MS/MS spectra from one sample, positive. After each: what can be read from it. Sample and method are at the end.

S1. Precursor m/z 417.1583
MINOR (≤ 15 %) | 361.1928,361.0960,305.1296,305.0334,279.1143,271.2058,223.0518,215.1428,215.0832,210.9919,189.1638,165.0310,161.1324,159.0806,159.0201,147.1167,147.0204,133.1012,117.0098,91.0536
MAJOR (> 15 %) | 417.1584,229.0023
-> Neutral losses: C4H8 to 361.0960. Ion C19H31O6P2+, likely [M+H]+ of C19H30O6P2; structure open. tR 37.1 min.
Possible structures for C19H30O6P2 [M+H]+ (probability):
  CC(C)(C)c1ccc(OP2OCC3(COP(O)OC3)CO2)c(C(C)(C)C)c1, p=0.56
  none of these, p=0.44

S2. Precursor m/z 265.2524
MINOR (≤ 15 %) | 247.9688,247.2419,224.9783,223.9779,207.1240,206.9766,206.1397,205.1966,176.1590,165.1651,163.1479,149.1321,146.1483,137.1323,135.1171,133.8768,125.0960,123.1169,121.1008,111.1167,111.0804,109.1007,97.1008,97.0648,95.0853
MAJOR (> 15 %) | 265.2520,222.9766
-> Neutral losses: H2O to 247.2419. The ion is C18H33O+. Likely class: Fatty Acyls. tR 36.5 min.

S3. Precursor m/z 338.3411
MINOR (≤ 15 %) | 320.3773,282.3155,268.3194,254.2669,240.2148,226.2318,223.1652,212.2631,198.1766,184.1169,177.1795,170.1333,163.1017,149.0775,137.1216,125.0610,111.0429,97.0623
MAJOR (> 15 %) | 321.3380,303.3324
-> Tentative composition C22H44NO+. tR 38.3 min.

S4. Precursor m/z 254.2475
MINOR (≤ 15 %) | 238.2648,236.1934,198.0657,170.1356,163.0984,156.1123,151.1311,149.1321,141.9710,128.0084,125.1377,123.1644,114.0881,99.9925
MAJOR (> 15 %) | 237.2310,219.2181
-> The ion is C16H32NO+. A better scan would help confirm this. Some main peaks are unassigned, so the spectrum may be mixed. tR 34.3 min.

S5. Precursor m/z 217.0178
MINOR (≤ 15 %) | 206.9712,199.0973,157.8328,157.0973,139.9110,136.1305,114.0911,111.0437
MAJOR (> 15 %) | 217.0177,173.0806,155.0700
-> By mass alone: 111.0437 C6H7O2+. tR 36.1 min.

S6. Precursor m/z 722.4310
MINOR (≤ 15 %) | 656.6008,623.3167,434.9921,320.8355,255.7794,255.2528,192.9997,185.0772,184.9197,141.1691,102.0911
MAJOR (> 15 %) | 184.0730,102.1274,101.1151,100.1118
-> By mass alone: 102.1274 C6H16N+, 102.0911 C5H12NO+, 100.1118 C6H14N+. tR 37.2 min.

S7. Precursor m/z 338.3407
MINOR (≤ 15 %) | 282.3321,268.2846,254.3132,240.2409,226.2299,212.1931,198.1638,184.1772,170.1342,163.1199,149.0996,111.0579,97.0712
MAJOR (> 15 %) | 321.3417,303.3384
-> The ion is C22H44NO+. A better scan would help confirm this. tR 37.2 min.

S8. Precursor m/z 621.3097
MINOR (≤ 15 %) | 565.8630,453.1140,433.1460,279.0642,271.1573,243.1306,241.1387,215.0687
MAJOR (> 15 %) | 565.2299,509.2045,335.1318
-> The ion is C33H51O7P2+. A better scan would help confirm this. Some main peaks are unassigned, so the spectrum may be mixed. tR 36.5 min.

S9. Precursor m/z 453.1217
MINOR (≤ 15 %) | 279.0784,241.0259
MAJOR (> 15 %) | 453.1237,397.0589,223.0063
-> Neutral losses: C4H8 to 397.0589. Tentative formulas, best first: C22H21N4O5S+ (score 0.26, explains 100%). tR 37.0 min.

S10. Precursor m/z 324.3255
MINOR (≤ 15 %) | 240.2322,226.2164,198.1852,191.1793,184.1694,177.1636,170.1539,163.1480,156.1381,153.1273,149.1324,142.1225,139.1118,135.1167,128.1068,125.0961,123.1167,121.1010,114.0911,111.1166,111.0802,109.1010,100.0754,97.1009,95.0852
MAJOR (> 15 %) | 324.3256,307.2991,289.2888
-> Neutral losses: NH3 to 307.2991, H2O + NH3 to 289.2888. Ion C21H42NO+, likely [M+H]+ of C21H41NO; structure open. Likely class: Fatty Acyls. tR 34.5 min.

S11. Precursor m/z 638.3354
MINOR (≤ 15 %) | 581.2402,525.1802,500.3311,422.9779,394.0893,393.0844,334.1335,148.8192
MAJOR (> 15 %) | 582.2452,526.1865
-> The ion is C33H54NO7P2+. Another ion of the same compound would help confirm this. Some main peaks are unassigned, so the spectrum may be mixed. tR 37.6 min.

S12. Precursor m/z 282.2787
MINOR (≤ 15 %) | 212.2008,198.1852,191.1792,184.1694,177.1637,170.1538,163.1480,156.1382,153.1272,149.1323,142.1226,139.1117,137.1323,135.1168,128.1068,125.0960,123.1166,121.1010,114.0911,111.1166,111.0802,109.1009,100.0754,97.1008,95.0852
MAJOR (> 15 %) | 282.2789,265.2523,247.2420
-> Neutral losses: NH3 to 265.2523, H2O + NH3 to 247.2420. A weak lead: FA 18:1 amide, C18H35NO, [M+H]+. tR 38.0 min.

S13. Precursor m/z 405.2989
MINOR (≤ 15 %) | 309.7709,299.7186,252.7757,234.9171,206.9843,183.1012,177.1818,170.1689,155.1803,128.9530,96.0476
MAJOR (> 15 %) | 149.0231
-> Tentative composition C25H41O4+. A better scan would help confirm this. tR 34.9 min.

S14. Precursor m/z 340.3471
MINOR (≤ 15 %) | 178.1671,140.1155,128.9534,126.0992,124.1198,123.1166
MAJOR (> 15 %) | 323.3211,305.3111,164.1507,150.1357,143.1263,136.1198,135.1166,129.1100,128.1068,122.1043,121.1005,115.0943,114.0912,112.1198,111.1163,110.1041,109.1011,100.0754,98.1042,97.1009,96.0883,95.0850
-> Neutral losses: NH3 to 323.3211, H2O + NH3 to 305.3111. By mass alone: 135.1166 C10H15+, 114.0912 C6H12NO+, 100.0754 C5H10NO+, 97.1009 C7H13+, 95.0850 C7H11+. tR 37.5 min.

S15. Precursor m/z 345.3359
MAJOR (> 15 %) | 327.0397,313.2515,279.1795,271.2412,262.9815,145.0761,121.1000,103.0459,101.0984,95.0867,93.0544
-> Tentative composition C21H45O3+. A better scan would help confirm this. tR 35.8 min.

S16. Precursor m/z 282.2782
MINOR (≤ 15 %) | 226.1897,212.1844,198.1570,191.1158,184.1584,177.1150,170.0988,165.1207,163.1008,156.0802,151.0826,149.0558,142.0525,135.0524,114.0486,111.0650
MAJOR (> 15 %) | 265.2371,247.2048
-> Tentative composition C18H36NO+. Some main peaks are unassigned, so the spectrum may be mixed. tR 36.9 min.

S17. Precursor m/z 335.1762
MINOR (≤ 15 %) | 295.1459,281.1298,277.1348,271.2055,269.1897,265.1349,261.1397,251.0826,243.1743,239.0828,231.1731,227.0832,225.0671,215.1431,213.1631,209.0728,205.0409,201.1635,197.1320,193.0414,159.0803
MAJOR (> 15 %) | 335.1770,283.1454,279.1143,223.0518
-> Neutral losses: C4H8 to 279.1143. Tentative formulas, best first: C20H28ClO2+ (score 0.49, explains 100%). tR 36.9 min.

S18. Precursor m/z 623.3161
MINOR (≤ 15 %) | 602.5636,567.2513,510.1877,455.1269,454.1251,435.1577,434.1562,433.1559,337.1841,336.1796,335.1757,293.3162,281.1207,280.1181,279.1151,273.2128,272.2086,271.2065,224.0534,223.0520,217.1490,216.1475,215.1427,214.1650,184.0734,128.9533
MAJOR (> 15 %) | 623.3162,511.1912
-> Tentative composition C33H51O7P2+. What was isolated is the M+2 isotope of that ion. tR 38.1 min.

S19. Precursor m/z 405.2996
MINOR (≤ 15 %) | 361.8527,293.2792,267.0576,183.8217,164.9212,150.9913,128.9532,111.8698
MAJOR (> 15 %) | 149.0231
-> Tentative composition C25H41O4+. Likely class: Benzene and substituted derivatives. A better scan would help confirm this. tR 36.0 min.

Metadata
Sample origin: Homo sapiens
Acquired on: LTQ Orbitrap Velos
Preparation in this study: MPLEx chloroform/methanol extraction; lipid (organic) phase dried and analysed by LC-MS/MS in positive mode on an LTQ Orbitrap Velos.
Run details: treatment: MERS-CoV delta35 mutant infection; material: Calu-3 2B4 cells; time: 3 hours; method: lipidomics, positive mode
Title: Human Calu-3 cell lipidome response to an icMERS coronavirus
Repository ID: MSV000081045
